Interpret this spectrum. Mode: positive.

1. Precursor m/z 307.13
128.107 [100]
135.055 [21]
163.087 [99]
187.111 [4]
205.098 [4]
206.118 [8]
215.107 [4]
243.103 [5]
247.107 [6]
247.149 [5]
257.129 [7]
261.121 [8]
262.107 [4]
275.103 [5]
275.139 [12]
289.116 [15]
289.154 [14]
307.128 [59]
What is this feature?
Low-mass fragments fit 128.107 C7H14NO+. No formula scored well. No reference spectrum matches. Observed at 3.4 min.

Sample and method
Source given for the study: environmental samples
Instrument: Q Exactive
Preparation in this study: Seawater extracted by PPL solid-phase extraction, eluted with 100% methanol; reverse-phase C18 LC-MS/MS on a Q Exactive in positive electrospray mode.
Sample: extract: PPL solid-phase extraction, methanol elution; material: seawater dissolved organic matter; latitude and longitude as deposited: 34.85 N, 121.53 W; method: C18 reverse phase, positive ESI, Q Exactive
Dataset: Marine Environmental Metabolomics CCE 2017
